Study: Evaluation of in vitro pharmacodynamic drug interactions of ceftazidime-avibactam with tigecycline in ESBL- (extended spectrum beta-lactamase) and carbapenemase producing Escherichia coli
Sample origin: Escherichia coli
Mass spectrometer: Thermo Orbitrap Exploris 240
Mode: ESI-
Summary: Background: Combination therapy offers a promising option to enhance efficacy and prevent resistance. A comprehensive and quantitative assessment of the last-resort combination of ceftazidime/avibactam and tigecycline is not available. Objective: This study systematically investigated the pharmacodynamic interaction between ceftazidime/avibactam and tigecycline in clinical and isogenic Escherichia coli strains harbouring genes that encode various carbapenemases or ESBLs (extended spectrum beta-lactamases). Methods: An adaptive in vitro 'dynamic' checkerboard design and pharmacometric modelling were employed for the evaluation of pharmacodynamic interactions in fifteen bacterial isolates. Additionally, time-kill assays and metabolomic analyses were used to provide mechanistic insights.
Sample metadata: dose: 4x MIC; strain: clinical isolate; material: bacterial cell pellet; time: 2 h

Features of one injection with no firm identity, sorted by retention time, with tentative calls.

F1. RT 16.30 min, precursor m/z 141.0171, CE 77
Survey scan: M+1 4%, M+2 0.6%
59.0139[1000](C2H3O2- (loss of C2H3NaO2))
Identity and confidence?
Tentative composition C4H6NaO4-. This ion alone may not settle the call.

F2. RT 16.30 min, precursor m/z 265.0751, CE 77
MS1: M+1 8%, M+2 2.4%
57.9228[388] 59.0140[1000](C2H3O2-) 96.9602[490](HO4S- (loss of C10H16O2)) 101.9867[345]
Identity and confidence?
Tentative composition C10H17O6S-.

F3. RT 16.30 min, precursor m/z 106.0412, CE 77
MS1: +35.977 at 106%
41.0146[809] 46.5122[181] 48.7825[176] 54.0902[190] 65.0147[416](C3HN2- (loss of C2H3N)) 77.5926[228] 77.8424[232] 106.0412[1000](precursor)
Identity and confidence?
C5H4N3-; most likely C5H5N3 as [M-H]-. No structure assigned.
Candidates for C5H5N3 [M-H]-, with the chance of each: 5-ethynyl-1H-imidazol-2-amine, C#Cc1cnc(N)[nH]1 (0.10); CC(CC#N)=NC#N (in silico) (0.04); none of these (0.86)

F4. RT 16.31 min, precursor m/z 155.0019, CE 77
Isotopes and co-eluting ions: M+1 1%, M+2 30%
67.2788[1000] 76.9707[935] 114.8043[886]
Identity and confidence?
Tentative composition C3H7O5S-. This scan alone may not settle the call.

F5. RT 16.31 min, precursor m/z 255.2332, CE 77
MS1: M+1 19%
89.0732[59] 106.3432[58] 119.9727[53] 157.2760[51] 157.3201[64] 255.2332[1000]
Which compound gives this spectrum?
Tentative composition C16H31O2-. This scan alone may not settle the call.

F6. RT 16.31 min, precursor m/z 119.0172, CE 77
59.9676[66] 60.9754[144](CHOS- (loss of C3H6O)) 68.9939[42] 76.9702[552](CHO2S- (loss of C3H6)) 101.0068[65](C4H5OS- (loss of H2O)) 119.0172[1000](precursor)
Identity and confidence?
Tentative composition C4H7O2S-. Likely class: Sulfonyls.

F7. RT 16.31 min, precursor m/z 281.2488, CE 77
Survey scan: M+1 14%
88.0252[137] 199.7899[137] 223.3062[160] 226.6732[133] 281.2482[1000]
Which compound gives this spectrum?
Composition C18H33O2-; not identified further. This scan alone may not settle the call.

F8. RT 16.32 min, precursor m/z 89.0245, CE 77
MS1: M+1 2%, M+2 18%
43.0190[376](C2H3O- (loss of CH2O2)) 69.6921[69] 89.0247[1000](precursor)
Annotation?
Composition C3H5O3-; not identified further. This scan alone may not settle the call.

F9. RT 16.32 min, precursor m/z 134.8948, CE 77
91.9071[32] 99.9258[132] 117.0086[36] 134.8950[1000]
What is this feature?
Reads as inorganic or metal-containing ion. This scan alone may not settle the call.

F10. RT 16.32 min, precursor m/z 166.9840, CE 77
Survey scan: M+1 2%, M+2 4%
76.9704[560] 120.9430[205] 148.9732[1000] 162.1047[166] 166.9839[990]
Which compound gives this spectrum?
Reads as inorganic or metal-containing ion.

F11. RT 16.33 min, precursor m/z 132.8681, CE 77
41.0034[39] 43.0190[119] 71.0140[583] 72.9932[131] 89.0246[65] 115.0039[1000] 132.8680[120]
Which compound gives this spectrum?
Not annotated. The spectrum may be mixed.

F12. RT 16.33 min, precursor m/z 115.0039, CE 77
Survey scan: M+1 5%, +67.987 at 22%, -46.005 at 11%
50.0963[188] 71.0140[1000](C3H3O2- (loss of CO2)) 72.3559[240] 80.1352[217] 92.0823[200]
Identity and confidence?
Composition C4H3O4-; not identified further. This scan alone may not settle the call.

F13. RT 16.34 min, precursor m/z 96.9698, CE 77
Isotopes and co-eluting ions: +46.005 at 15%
78.9593[1000](CClO2- (loss of H2O)) 79.9576[120] 96.9688[338]
Best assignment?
Tentative composition CH2ClO3-. This scan alone may not settle the call.
Candidates for CH3ClO3 [M-H]-, with the chance of each: chloromethanetriol, OC(O)(O)Cl (0.30); none of these (0.70)

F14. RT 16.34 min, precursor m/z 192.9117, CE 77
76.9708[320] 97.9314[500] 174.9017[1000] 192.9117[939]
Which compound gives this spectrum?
Reads as inorganic or metal-containing ion. This scan alone may not settle the call.

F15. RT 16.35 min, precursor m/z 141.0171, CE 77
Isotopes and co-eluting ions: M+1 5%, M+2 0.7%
59.0139[1000](C2H3O2- (loss of C2H3NaO2))
Best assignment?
Composition C4H6NaO4-; not identified further. This ion alone may not settle the call.

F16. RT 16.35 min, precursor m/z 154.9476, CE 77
55.8359[79] 58.5378[78] 76.0476[84] 76.9702[283](CHO2S- (loss of CH2O2S)) 154.9475[1000](precursor)
Which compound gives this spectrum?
Composition C2H3O4S2-; not identified further. This scan alone may not settle the call. The spectrum may be mixed.

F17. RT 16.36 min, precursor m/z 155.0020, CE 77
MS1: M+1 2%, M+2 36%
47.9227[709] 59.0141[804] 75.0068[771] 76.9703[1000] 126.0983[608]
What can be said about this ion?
Tentative composition C3H7O5S-.

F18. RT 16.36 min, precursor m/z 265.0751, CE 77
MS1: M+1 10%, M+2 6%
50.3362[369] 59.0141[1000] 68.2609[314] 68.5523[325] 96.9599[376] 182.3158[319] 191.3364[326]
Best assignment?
Tentative composition C10H17O6S-. This scan alone may not settle the call.

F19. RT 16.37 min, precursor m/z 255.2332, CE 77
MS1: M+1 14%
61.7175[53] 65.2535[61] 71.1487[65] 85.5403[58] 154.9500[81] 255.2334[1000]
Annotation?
Composition C16H31O2-; not identified further. This scan alone may not settle the call.

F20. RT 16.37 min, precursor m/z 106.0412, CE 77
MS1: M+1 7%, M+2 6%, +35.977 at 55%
41.0147[484] 65.0144[253](C3HN2- (loss of C2H3N)) 69.1889[97] 106.0414[1000](precursor)
Identity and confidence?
C5H4N3-; most likely C5H5N3 as [M-H]-. No structure assigned.
Candidates for C5H5N3 [M-H]-, with the chance of each: 5-ethynyl-1H-imidazol-2-amine, C#Cc1cnc(N)[nH]1 (0.10); CC(CC#N)=NC#N (in silico) (0.04); none of these (0.86)

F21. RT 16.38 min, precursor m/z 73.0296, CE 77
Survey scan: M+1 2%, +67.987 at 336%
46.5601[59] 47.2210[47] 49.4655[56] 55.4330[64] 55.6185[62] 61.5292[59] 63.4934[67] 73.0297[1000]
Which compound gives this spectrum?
Tentative composition C3H5O2-. This scan alone may not settle the call.

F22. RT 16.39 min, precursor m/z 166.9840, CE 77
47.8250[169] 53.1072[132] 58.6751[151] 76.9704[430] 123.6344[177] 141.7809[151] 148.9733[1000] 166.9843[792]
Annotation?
Reads as inorganic or metal-containing ion.

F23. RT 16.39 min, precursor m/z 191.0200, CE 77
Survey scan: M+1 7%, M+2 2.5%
53.0060[182] 63.8248[179] 83.8327[174] 87.0091[637](C3H3O3- (loss of C3H4O4)) 111.0090[1000](C5H3O3- (loss of CH4O4))
Identity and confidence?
Tentatively Citric acid, O=C(O)CC(O)(CC(=O)O)C(=O)O or a related isomer (C6H8O7, [M-H]-).
Candidates for C6H8O7 [M-H]-, with the chance of each: Citric acid, O=C(O)CC(O)(CC(=O)O)C(=O)O (0.36); Glucaro-1,4-lactone, O=C1OC(C(O)C(=O)O)C(O)C1O (0.12); none of these (0.52)

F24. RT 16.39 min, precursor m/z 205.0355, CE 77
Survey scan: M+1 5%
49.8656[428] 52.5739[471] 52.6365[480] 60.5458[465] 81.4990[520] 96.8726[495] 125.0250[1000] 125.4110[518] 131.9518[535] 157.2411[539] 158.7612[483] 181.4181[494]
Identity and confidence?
C7H9O7-; most likely C7H10O7 as [M-H]-. No structure assigned. Much of the strong signal is not assigned to this ion.

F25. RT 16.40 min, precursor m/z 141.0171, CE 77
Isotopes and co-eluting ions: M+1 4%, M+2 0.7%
59.0139[1000](C2H3O2- (loss of C2H3NaO2))
Identity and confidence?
Tentative composition C4H6NaO4-. This ion alone may not settle the call.

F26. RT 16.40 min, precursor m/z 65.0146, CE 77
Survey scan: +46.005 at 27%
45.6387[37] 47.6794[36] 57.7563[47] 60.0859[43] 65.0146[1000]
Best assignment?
Composition C3HN2-; not identified further. This scan alone may not settle the call.

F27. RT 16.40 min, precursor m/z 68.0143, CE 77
50.0037[756](C3N- (loss of H2O)) 53.5072[129] 54.2557[100] 68.0143[1000](precursor)
What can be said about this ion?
C3H2NO-; most likely C3H3NO as [M-H]-. No structure assigned. This scan alone may not settle the call.

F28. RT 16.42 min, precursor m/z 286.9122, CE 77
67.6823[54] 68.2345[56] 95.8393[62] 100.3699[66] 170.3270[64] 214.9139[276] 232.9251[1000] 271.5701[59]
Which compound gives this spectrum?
Reads as inorganic or metal-containing ion. This scan alone may not settle the call.

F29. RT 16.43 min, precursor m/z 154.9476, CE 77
45.0730[85] 59.0138[108](C2H3O2- (loss of O2S2)) 63.9345[93] 76.9706[228](CHO2S- (loss of CH2O2S)) 154.9479[1000](precursor)
Annotation?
Tentative composition C2H3O4S2-. This scan alone may not settle the call. The spectrum may be mixed.
